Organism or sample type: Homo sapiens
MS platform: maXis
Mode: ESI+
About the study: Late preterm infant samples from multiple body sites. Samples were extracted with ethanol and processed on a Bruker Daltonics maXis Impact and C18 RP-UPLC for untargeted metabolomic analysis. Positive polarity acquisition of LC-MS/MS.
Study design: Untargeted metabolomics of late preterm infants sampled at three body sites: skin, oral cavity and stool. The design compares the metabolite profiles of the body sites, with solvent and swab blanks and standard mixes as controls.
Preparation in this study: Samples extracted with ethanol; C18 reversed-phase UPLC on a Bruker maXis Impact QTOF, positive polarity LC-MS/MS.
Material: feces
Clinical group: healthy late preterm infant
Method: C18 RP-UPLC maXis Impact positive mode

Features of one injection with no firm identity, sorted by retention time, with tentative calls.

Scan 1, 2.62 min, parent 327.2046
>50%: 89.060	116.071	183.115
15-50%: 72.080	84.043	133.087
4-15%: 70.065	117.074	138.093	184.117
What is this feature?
C15H27N4O4+; most likely C15H26N4O4 as [M+H]+. No structure assigned. A better scan would help confirm this. (p = 0.85).
Structure candidates for C15H26N4O4 [M+H]+, most likely first: CC=C(N)C(=O)N1CCCC1C(=O)NC(CCCCN)C(=O)O (in silico): 11%; none of these: 89%
Assigned peaks: 70.065 C4H8N+; 72.080 C4H10N+; 84.043 C4H6NO+; 116.071 C5H10NO2+; 138.093 C8H12NO+

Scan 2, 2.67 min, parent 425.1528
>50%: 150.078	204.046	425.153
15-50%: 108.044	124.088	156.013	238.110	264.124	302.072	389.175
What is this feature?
Ion formula probably C18H25N4O6S+. A better scan would help confirm this. (p = 0.75).
Assigned peaks: 108.044 C6H6NO+; 124.088 C6H10N3+; 156.013 C6H6NO2S+; 425.153 C18H25N4O6S+ precursor

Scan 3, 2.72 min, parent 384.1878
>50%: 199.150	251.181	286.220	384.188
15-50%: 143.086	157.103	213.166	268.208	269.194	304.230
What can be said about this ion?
C19H30NO5S+; most likely C19H29NO5S as [M+H]+. No structure assigned. Likely class: Steroids and steroid derivatives. (p = 0.86).
Assigned peaks: 143.086 C11H11+; 251.181 C16H27S+; 268.208 C16H30NS+; 269.194 C16H29OS+; 304.230 C19H30NO2+; 384.188 C19H30NO5S+ precursor

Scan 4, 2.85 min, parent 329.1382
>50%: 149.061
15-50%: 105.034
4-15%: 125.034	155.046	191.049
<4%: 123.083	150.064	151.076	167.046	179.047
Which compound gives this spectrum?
Ion formula probably C19H21O5+. Another ion of the same compound would help confirm this. (p = 0.71).
Assigned peaks: 105.034 C7H5O+; 149.061 C9H9O2+

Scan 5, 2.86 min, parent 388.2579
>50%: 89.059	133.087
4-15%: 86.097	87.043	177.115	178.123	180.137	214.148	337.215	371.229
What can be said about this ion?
[M+NH4]+ of C16H34O9, probably Octaethylene glycol, OCCOCCOCCOCCOCCOCCOCCOCCO. Likely class: Organooxygen compounds. A better scan would help confirm this. (p = 0.82).
Structure candidates for C16H34O9 [M+NH4]+, most likely first: Octaethylene glycol, OCCOCCOCCOCCOCCOCCOCCOCCO: 82%; none of these: 18%
Assigned peaks: 87.043 C4H7O2+; 89.059 C4H9O2+ (piece *CCOCCO); 133.087 C6H13O3+ (piece *CCOCCOCCO); 178.123 C11H16NO+; 180.137 C11H18NO+; 371.229 C16H35O9+

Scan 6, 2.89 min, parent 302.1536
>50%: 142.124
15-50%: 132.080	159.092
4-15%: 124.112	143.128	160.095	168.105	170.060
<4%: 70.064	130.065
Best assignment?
[M+H]+ of C16H19N3O3; a weak lead is trp-pro, NC(Cc1c[nH]c2ccccc12)C(=O)N1CCCC1C(=O)O or something close to it. A better scan would help confirm this. (p = 0.55).
Structure candidates for C16H19N3O3 [M+H]+, most likely first: trp-pro, NC(Cc1c[nH]c2ccccc12)C(=O)N1CCCC1C(=O)O: 55%; none of these: 45%
Assigned peaks: 124.112 C8H14N+; 132.080 C9H10N+; 142.124 C8H16NO+; 159.092 C10H11N2+; 170.060 C11H8NO+

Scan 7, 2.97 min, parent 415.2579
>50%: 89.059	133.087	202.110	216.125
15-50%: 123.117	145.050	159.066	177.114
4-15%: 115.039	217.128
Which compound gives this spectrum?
The ion is C18H39O10+. Likely class: Organooxygen compounds. (p = 1.00).
Assigned peaks: 89.059 C4H9O2+; 115.039 C5H7O3+; 123.117 C9H15+; 133.087 C6H13O3+; 145.050 C6H9O4+; 159.066 C7H11O4+; 177.114 C8H17O4+

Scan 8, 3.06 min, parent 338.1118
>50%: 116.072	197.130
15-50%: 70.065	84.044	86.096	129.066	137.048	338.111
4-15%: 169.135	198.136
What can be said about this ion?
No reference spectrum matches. Formula candidates: C11H21N3O7P+ (89% of fragment height). By mass alone: 116.072 C5H10NO2+, 86.096 C5H12N+, 70.065 C4H8N+.
